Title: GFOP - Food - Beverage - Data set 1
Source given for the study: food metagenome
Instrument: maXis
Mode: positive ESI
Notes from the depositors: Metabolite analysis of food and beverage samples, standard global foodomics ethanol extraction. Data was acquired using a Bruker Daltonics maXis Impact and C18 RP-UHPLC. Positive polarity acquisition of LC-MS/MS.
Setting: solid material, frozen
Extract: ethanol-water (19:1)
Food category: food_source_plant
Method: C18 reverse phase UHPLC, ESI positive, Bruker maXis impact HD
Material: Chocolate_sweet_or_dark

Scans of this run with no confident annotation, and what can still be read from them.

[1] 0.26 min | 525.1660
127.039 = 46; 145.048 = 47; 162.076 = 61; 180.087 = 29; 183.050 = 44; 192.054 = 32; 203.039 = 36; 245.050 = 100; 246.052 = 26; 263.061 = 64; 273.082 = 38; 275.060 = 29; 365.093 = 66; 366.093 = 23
No confident formula. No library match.

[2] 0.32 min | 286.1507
116.071 = 40 C5H10NO2+; 133.076 = 40 C8H9N2+; 147.091 = 63 C9H11N2+; 163.086 = 52 C9H11N2O+; 175.086 = 100 C10H11N2O+; 181.097 = 36 C9H13N2O2+; 189.101 = 79 C9H11N5+•; 193.097 = 38 C10H13N2O2+ (loss of CH7N3O2); 205.095 = 35; 217.096 = 77 C10H11N5O+•; 227.103 = 51 C10H15N2O4+ (loss of CH5N3); 235.107 = 45 C10H13N5O2+•; 271.128 = 53 C10H17N5O4+•; 286.151 = 47 C11H20N5O4+ precursor
Best ion formula, uncertain: C11H20N5O4+. This spectrum alone may not be enough to confirm it. (p = 0.55)

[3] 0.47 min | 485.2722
72.081 = 9 C4H10N+; 84.045 = 9; 84.081 = 11 C5H10N+; 129.066 = 34 C5H9N2O2+; 129.102 = 32 C6H13N2O+; 130.086 = 29 C6H12NO2+; 147.112 = 51 C6H15N2O2+; 195.075 = 15 C7H9N5O2+•; 212.103 = 27 C9H14N3O3+; 213.122 = 8 C10H17N2O3+; 240.098 = 59 C10H14N3O4+; 241.101 = 8; 246.182 = 29; 485.273 = 100 C21H37N6O7+ precursor
C21H37N6O7+; most likely C21H36N6O7 as [M+H]+. No structure assigned. (p = 0.85).
Possible structures for C21H36N6O7 [M+H]+ (probability): CC(C)C(NC(=O)C(CCC(N)=O)NC(=O)C1CCC(=O)N1)C(=O)NC(CCCCN)C(=O)O (in silico): 0.16; something else: 0.84

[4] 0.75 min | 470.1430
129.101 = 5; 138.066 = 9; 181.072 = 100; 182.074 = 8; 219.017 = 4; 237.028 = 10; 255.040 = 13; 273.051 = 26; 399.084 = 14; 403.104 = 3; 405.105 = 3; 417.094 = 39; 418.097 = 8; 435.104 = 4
Small ions: 138.066 C6H8N3O+. Formula candidates: C18H25N5O8P+ (88% of fragment height). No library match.

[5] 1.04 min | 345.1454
84.045 = 5 C4H6NO+; 91.054 = 7 C7H7+; 119.048 = 13; 123.039 = 3; 136.075 = 100 C8H10NO+; 137.079 = 10; 162.056 = 6; 182.082 = 3
Tentatively Tyr-Tyr, NC(Cc1ccc(O)cc1)C(=O)NC(Cc1ccc(O)cc1)C(=O)O or a related isomer (C18H20N2O5, [M+H]+). (p = 0.69).
Possible structures for C18H20N2O5 [M+H]+ (probability): Tyr-Tyr, NC(Cc1ccc(O)cc1)C(=O)NC(Cc1ccc(O)cc1)C(=O)O: 0.69; something else: 0.31

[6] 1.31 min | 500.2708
84.082 = 6; 86.095 = 10 C5H12N+; 129.102 = 100 C6H13N2O+; 148.062 = 8 C6H6N5+; 222.126 = 17 C16H16N+; 240.134 = 96 C11H18N3O3+; 241.136 = 16; 261.142 = 13; 270.181 = 9 C13H24N3O3+; 325.219 = 14; 335.210 = 21; 353.219 = 37 C17H29N4O4+; 354.224 = 8; 500.270 = 40 C22H38N5O8+ precursor
C22H38N5O8+; most likely C22H37N5O8 as [M+H]+. No structure assigned. (p = 0.85)

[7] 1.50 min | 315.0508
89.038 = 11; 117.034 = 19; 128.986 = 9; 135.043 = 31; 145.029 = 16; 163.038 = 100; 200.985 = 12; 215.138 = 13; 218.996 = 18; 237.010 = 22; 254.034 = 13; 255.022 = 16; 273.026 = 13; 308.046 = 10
Small ions: 89.038 C7H5+. No confident formula. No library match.

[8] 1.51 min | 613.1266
156.028 = 19; 163.041 = 19; 185.021 = 8 C9H6NaO3+; 308.045 = 6; 318.059 = 100; 319.061 = 14; 326.057 = 5
Tentatively N-Caffeoyl-aspartic acid, O=C(O)CC(NC(=O)C=Cc1ccc(O)c(O)c1)C(=O)O (C13H13NO7, [2M+Na]+). Likely class: Carboxylic acids and derivatives. Another ion of the same compound would help confirm this. (p = 0.60)

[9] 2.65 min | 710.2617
102.054 = 20; 172.070 = 22 C6H10N3O3+; 217.082 = 67; 245.076 = 100 C9H13N2O6+; 246.080 = 19; 263.101 = 23 C13H15N2O4+; 274.118 = 18 C14H16N3O3+; 280.129 = 35; 283.104 = 26 C11H15N4O5+; 302.102 = 20; 374.119 = 46; 431.142 = 22; 545.185 = 19; 546.167 = 26 C20H28N5O13+
Best ion formula, uncertain: C29H40N7O14+. (p = 0.54)

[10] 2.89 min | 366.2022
86.097 = 98 C5H12N+; 87.099 = 9; 119.044 = 4 C3H7N2O3+; 123.043 = 8 C7H7O2+; 136.075 = 43 C8H10NO+; 137.078 = 3; 147.044 = 5 C9H7O2+; 157.133 = 100 C8H17N2O+; 158.137 = 10; 165.053 = 19 C9H9O3+; 166.054 = 4; 182.081 = 19 C9H12NO3+; 185.131 = 7 C14H17+; 295.164 = 3
C18H28N3O5+; most likely C18H27N3O5 as [M+H]+. No structure assigned. (p = 0.97).
Possible structures for C18H27N3O5 [M+H]+ (probability): Ile-Ala-Tyr, CCC(C)C(N)C(=O)NC(C)C(=O)NC(Cc1ccc(O)cc1)C(=O)O: 0.07; Leu-Ala-Tyr, CC(C)CC(N)C(=O)NC(C)C(=O)NC(Cc1ccc(O)cc1)C(=O)O: 0.06; something else: 0.87

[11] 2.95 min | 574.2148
136.075 = 100 C8H10NO+; 137.077 = 9; 145.059 = 3; 173.053 = 5; 182.082 = 11; 193.095 = 9; 221.090 = 5; 239.104 = 12 C14H13N3O+•; 290.109 = 4 C9H16N5O6+; 291.098 = 4 C14H15N2O5+; 308.124 = 7 C14H18N3O5+; 326.211 = 3; 365.143 = 5; 402.170 = 4
Best ion formula, uncertain: C26H32N5O10+. (p = 0.76)

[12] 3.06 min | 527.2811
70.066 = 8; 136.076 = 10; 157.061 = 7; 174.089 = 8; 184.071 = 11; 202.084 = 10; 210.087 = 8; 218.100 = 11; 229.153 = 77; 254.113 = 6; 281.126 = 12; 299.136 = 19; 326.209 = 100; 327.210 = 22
Small ions: 136.076 C8H10NO+, 70.066 C4H8N+. No confident formula. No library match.

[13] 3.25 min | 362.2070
70.066 = 4; 72.082 = 5; 86.096 = 4; 116.071 = 17 C5H10NO2+; 120.080 = 100 C8H10N+; 121.084 = 9; 126.057 = 4; 128.106 = 3; 129.101 = 3; 136.076 = 8 C8H10NO+; 166.086 = 7 C9H12NO2+; 173.128 = 18 C8H17N2O2+; 215.137 = 3; 219.149 = 26 C13H19N2O+
Tentatively Phe-Val-Pro, CC(C)C(NC(=O)C(N)Cc1ccccc1)C(=O)N1CCCC1C(=O)O or a related isomer (C19H27N3O4, [M+H]+). (p = 0.54).
Possible structures for C19H27N3O4 [M+H]+ (probability): Phe-Val-Pro, CC(C)C(NC(=O)C(N)Cc1ccccc1)C(=O)N1CCCC1C(=O)O: 0.54; Val-Phe-Pro, CC(C)C(N)C(=O)NC(Cc1ccccc1)C(=O)N1CCCC1C(=O)O: 0.03; something else: 0.43

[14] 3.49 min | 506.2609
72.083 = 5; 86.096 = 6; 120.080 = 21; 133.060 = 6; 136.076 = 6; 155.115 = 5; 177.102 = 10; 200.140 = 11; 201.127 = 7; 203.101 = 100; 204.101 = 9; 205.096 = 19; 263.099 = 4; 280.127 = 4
Small ions: 136.076 C8H10NO+, 120.080 C8H10N+, 86.096 C5H12N+. Often a marker: 120.080 (phenylalanine immonium); isomers are possible. No confident formula. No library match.

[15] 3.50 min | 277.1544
86.097 = 7 C5H12N+; 91.055 = 4 C7H7+; 103.055 = 7; 107.049 = 21 C7H7O+; 119.050 = 7; 120.081 = 100 C8H10N+; 121.078 = 5; 134.059 = 3; 135.068 = 5; 136.075 = 59 C8H10NO+; 137.079 = 4; 171.111 = 9; 204.138 = 20 C13H18NO+ (loss of C2H3NO2); 249.159 = 4 C14H21N2O2+ (loss of CO)
Tentatively Cyclo(Tyr-Leu), CC(C)CC1NC(=O)C(Cc2ccc(O)cc2)NC1=O or a related isomer (C15H20N2O3, [M+H]+). (p = 0.67).
Possible structures for C15H20N2O3 [M+H]+ (probability): Cyclo(Tyr-Leu), CC(C)CC1NC(=O)C(Cc2ccc(O)cc2)NC1=O: 0.50; CCC(C)C1NC(=O)C(Cc2ccc(O)cc2)NC1=O: 0.09; something else: 0.41

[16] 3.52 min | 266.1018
101.024 = 12; 103.054 = 17 C8H7+; 107.048 = 5 C7H7O+; 120.080 = 100 C8H10N+; 121.085 = 17; 122.057 = 5; 146.057 = 5; 151.036 = 7; 156.079 = 5; 166.082 = 6; 174.088 = 6; 177.054 = 4 C10H9O3+ (loss of C3H7NO2); 202.085 = 30 C12H12NO2+ (loss of CH2O2 + H2O)
Tentatively N-succinyl-phenylalanine, O=C(O)CCC(=O)NC(Cc1ccccc1)C(=O)O (C13H15NO5, [M+H]+). (p = 0.69).
Possible structures for C13H15NO5 [M+H]+ (probability): N-succinyl-phenylalanine, O=C(O)CCC(=O)NC(Cc1ccccc1)C(=O)O: 0.69; something else: 0.31

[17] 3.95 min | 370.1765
103.054 = 7 C8H7+; 120.080 = 100 C8H10N+; 121.084 = 7; 166.085 = 20 C9H12NO2+; 177.099 = 11; 223.105 = 7
[M+H]+ of C20H23N3O4; probably Phe-Gly-Phe, NC(Cc1ccccc1)C(=O)NCC(=O)NC(Cc1ccccc1)C(=O)O or a near isomer. (p = 0.76).
Possible structures for C20H23N3O4 [M+H]+ (probability): Phe-Gly-Phe, NC(Cc1ccccc1)C(=O)NCC(=O)NC(Cc1ccccc1)C(=O)O: 0.76; something else: 0.24

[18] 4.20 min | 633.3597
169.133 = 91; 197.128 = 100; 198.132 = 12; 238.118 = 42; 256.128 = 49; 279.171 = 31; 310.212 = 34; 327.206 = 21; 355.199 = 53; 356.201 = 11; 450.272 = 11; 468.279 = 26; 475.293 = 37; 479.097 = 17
Small ions: 169.133 C9H17N2O+. No confident formula. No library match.

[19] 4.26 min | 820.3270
159.090 = 22 C10H11N2+; 205.095 = 10 C11H13N2O2+; 230.076 = 60 C8H12N3O5+; 258.127 = 11 C19H16N+; 316.131 = 11 C21H18NO2+; 342.092 = 18; 359.119 = 100; 360.127 = 19 C15H22NO9+; 462.214 = 13; 500.181 = 11 C28H26N3O6+; 528.177 = 13 C29H26N3O7+; 545.198 = 29; 616.237 = 40; 617.242 = 11
Best ion formula, uncertain: C42H50N3O14+. Another ion of the same compound would help confirm this. (p = 0.67)

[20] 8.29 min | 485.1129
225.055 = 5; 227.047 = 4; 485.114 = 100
Ion formula C23H21F3N2NaO3S+; adduct and structure open. Another ion of the same compound would help confirm this. (p = 0.90)

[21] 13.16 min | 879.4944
158.966 = 4; 200.953 = 11; 226.952 = 11; 283.018 = 5 C6H13NaO9P+; 286.991 = 94 C8H9NaO8P+; 287.995 = 9; 305.002 = 7 C8H11NaO9P+; 336.926 = 9; 362.931 = 3; 404.917 = 5; 461.197 = 3; 462.208 = 3; 623.262 = 4; 879.498 = 100 C45H77NaO13P+ precursor
Probably PI 36:5, C45H77O13P, as [M+Na]+. This scan alone may not settle the call. (p = 0.84)
